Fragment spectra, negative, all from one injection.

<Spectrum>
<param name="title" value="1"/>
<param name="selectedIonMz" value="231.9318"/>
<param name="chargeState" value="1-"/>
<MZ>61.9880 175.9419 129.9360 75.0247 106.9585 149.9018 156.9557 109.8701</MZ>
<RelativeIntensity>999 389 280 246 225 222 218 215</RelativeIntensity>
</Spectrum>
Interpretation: Likely inorganic or metal-containing ion. Observed at 12.9 min. Collision energy 35.

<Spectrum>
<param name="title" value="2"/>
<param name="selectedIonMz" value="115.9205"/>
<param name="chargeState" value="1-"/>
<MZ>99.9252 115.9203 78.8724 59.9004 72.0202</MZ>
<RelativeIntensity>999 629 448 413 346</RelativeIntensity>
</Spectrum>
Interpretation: Likely inorganic or metal-containing ion. Observed at 12.9 min. Collision energy 35.

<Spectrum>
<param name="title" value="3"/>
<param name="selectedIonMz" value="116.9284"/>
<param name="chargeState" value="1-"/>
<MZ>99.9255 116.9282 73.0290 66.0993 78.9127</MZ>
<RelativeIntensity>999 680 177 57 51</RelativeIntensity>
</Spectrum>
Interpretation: Likely inorganic or metal-containing ion. This scan alone may not settle the call. Observed at 12.9 min. Collision energy 35.

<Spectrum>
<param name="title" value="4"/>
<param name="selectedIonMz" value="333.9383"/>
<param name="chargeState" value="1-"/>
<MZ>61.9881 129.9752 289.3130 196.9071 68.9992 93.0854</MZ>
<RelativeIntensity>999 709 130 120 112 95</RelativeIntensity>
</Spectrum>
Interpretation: Likely salt cluster ion: C4NO7F6Na2-. This scan alone may not settle the call. Observed at 12.8 min. Collision energy 35.

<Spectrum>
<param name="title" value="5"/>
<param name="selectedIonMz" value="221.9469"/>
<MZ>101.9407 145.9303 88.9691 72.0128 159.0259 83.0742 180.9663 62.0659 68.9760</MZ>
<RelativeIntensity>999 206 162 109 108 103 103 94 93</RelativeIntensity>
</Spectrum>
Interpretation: Likely metal adduct ion. Observed at 12.9 min. Collision energy 35.

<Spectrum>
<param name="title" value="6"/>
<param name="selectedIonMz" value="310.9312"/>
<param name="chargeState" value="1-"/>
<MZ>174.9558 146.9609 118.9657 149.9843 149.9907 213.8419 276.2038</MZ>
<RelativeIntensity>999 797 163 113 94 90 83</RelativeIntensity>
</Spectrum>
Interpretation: Likely inorganic or metal-containing ion. Observed at 12.9 min. Collision energy 35.

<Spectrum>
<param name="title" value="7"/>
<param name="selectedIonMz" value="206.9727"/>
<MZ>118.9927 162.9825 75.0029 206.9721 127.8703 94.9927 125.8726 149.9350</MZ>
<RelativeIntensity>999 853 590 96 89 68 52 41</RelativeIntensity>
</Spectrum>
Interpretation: Likely inorganic or metal-containing ion. This scan alone may not settle the call. Observed at 12.9 min. Collision energy 35.

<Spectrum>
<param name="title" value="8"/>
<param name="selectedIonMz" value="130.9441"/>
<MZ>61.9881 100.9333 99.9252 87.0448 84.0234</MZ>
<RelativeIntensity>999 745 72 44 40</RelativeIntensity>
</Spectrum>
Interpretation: Likely inorganic or metal-containing ion. The spectrum may be mixed. Observed at 12.8 min. Collision energy 35.

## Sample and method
Source: Vibrio cholerae
MS platform: Thermo Fusion Orbitrap
Strain: N16961 background
Method: rp neg
Material: bacterial cells
Sample: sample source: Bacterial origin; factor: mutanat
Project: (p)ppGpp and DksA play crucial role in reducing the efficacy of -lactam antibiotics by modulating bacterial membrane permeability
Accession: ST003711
